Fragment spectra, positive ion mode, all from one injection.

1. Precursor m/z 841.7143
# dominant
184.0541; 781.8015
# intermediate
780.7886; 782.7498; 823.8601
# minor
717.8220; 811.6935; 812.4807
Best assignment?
Ion formula probably C49H98N2O6P+. This scan alone may not settle the call. Some main peaks are unassigned, so the spectrum may be mixed. tR 24.2 min.

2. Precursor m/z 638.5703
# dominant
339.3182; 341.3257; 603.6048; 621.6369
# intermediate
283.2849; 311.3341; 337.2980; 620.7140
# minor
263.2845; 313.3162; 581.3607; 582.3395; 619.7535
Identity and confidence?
Ion formula probably C39H76NO5+. This scan alone may not settle the call. Some main peaks are unassigned, so the spectrum may be mixed. tR 23.6 min.

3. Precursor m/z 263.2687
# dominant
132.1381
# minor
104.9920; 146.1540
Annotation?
Ion formula probably C14H35N2O2+. Estimated probability 0.74. tR 25.0 min.
Peak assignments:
- m/z 132.1381 C7H18NO+

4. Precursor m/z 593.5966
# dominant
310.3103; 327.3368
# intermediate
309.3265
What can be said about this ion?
Likely CCCCCCCCCCCCCCCCCC(=O)NCCNC(=O)CCCCCCCCCCCCCCCCC or a close isomer (C38H76N2O2, [M+H]+). Estimated probability 0.75. tR 24.0 min.
Possible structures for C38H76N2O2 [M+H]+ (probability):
- CCCCCCCCCCCCCCCCCC(=O)NCCNC(=O)CCCCCCCCCCCCCCCCC (0.75)
- not listed (0.25)
Peak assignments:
- m/z 327.3368 C20H43N2O+
- m/z 310.3103 C20H40NO+
- m/z 309.3265 C20H41N2+

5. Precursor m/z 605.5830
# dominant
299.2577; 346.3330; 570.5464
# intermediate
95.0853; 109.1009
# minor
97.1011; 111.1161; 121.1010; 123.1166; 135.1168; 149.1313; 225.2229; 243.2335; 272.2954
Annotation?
Neutral losses: H2O + NH3 to 570.5464. Low-mass fragments fit 111.1161 C8H15+, 109.1009 C8H13+, 97.1011 C7H13+, 95.0853 C7H11+. No formula scored well. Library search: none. tR 22.7 min.

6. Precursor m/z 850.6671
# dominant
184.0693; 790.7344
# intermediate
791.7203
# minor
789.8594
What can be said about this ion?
Ion formula probably C50H93NO7P+. This scan alone may not settle the call. tR 23.1 min.

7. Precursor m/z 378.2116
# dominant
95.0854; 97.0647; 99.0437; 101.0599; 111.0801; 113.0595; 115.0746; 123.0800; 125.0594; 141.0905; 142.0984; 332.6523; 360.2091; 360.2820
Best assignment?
Ion formula probably C17H32NO8+. This scan alone may not settle the call. Estimated probability 0.79. tR 24.9 min.
Peak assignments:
- m/z 141.0905 C8H13O2+
- m/z 125.0594 C7H9O2+
- m/z 123.0800 C8H11O+
- m/z 115.0746 C6H11O2+
- m/z 113.0595 C6H9O2+
- m/z 111.0801 C7H11O+
- m/z 101.0599 C5H9O2+
- m/z 99.0437 C5H7O2+
- m/z 97.0647 C6H9O+
- m/z 95.0854 C7H11+

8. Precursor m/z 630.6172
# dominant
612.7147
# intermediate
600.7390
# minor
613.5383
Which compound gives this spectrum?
Composition C42H80NO2+; not identified further. This scan alone may not settle the call. Some main peaks are unassigned, so the spectrum may be mixed. tR 24.5 min.

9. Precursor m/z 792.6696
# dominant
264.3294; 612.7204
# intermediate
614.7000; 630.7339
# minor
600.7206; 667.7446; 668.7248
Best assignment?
Composition C48H90NO7+; not identified further. This scan alone may not settle the call. Some main peaks are unassigned, so the spectrum may be mixed. tR 23.5 min.

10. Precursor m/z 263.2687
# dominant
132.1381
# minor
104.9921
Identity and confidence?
Ion formula probably C14H35N2O2+. Estimated probability 0.74. tR 24.6 min.
Peak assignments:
- m/z 132.1381 C7H18NO+

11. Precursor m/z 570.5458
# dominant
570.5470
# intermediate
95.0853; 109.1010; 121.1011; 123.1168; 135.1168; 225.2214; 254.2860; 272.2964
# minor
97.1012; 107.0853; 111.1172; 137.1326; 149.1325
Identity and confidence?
Ion formula probably C35H72NO4+. This scan alone may not settle the call. Estimated probability 0.76. tR 22.7 min.
Peak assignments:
- m/z 570.5470 precursor
- m/z 225.2214 C15H29O+
- m/z 149.1325 C11H17+
- m/z 137.1326 C10H17+
- m/z 135.1168 C10H15+
- m/z 123.1168 C9H15+
- m/z 121.1011 C9H13+
- m/z 111.1172 C8H15+
- m/z 109.1010 C8H13+
- m/z 107.0853 C8H11+
- m/z 97.1012 C7H13+
- m/z 95.0853 C7H11+

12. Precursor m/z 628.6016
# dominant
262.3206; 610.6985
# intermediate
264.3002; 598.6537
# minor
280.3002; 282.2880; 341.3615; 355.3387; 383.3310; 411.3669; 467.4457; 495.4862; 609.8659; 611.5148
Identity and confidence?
Composition C42H78NO2+; not identified further. This scan alone may not settle the call. Some main peaks are unassigned, so the spectrum may be mixed. tR 23.7 min.

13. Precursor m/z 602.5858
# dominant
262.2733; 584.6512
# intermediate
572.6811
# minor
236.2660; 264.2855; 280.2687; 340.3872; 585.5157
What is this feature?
Composition C40H76NO2+; not identified further. This scan alone may not settle the call. Some main peaks are unassigned, so the spectrum may be mixed. tR 23.8 min.

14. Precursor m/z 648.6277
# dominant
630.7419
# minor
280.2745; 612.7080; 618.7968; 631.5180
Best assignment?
Reads as inorganic or metal-containing ion. Estimated probability 0.65. tR 24.5 min.

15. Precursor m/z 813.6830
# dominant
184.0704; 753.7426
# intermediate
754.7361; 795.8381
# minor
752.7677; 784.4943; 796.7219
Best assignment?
Ion formula probably C47H94N2O6P+. Some main peaks are unassigned, so the spectrum may be mixed. tR 23.7 min.

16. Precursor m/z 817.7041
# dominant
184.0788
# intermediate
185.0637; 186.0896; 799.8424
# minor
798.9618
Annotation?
Ion formula probably C47H96N2O6P+. The selected precursor is its M+2 isotope peak. tR 24.3 min.

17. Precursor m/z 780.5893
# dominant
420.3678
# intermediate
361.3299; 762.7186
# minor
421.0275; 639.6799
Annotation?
Ion formula probably C45H83NO7P+. This scan alone may not settle the call. tR 23.1 min.

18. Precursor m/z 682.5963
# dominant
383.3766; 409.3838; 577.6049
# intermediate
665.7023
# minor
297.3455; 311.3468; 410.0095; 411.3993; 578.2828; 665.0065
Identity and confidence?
Composition C41H80NO6+; not identified further. This scan alone may not settle the call. tR 24.8 min.

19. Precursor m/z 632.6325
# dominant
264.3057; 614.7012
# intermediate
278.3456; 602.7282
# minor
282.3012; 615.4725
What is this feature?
Reads as inorganic or metal-containing ion. Estimated probability 0.80. tR 25.3 min.

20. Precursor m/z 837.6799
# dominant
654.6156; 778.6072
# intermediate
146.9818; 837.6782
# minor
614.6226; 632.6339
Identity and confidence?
Likely the lipid SM 42:1;O2 (C47H95N2O6P, [M+Na]+). Estimated probability 0.83. tR 24.2 min.
Peak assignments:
- m/z 837.6782 precursor
- m/z 778.6072 C44H86NNaO6P+ (loss of C3H9N)
- m/z 146.9818 C2H5NaO4P+

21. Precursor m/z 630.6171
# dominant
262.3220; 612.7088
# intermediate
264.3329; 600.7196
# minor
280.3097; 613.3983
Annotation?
Composition C42H80NO2+; not identified further. This scan alone may not settle the call. Some main peaks are unassigned, so the spectrum may be mixed. tR 24.7 min.

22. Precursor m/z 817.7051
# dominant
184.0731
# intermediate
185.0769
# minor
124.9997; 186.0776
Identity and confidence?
Ion formula probably C47H96N2O6P+. The selected precursor is its M+2 isotope peak. Estimated probability 0.60. tR 24.5 min.

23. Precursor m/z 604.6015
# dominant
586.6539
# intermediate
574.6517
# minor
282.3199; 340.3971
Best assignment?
Ion formula probably C40H78NO2+. This scan alone may not settle the call. Some main peaks are unassigned, so the spectrum may be mixed. tR 24.5 min.

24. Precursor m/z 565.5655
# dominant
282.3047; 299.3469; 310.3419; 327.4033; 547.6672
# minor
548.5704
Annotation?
Ion formula probably C36H73N2O2+. This scan alone may not settle the call. Some main peaks are unassigned, so the spectrum may be mixed. tR 22.9 min.

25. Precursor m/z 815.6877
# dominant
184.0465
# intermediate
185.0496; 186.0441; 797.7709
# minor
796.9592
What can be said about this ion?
Ion formula probably C47H94N2O6P+. The selected precursor is its M+2 isotope peak. tR 23.3 min.

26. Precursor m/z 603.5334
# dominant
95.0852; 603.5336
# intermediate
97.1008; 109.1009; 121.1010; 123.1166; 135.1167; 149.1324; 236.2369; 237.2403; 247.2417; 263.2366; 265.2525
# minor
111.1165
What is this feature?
C39H71O4+; most likely C39H72O5 as [M+H-H2O]+. No structure assigned. Estimated probability 0.87. tR 23.6 min.
Peak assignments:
- m/z 603.5336 precursor
- m/z 265.2525 C18H33O+
- m/z 263.2366 C18H31O+
- m/z 247.2417 C18H31+
- m/z 149.1324 C11H17+
- m/z 135.1167 C10H15+
- m/z 123.1166 C9H15+
- m/z 121.1010 C9H13+
- m/z 111.1165 C8H15+
- m/z 109.1009 C8H13+
- m/z 97.1008 C7H13+
- m/z 95.0852 C7H11+

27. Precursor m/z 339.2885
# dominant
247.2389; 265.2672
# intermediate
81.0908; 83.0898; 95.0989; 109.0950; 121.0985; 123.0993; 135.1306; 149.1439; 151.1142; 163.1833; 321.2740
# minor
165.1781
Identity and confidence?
Ion formula probably C21H39O3+. Some main peaks are unassigned, so the spectrum may be mixed. tR 23.5 min.

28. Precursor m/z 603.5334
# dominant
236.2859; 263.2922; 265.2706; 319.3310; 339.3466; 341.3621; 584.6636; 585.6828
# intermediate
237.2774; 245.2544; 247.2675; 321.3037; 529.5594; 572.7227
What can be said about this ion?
Ion formula probably C39H71O4+. tR 23.6 min.

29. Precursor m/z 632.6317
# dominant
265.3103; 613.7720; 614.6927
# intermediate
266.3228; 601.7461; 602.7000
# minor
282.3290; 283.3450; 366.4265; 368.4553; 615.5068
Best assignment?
Reads as inorganic or metal-containing ion. Estimated probability 0.80. tR 24.5 min.

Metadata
Mass spectrometer: LTQ Velos ETD
Sample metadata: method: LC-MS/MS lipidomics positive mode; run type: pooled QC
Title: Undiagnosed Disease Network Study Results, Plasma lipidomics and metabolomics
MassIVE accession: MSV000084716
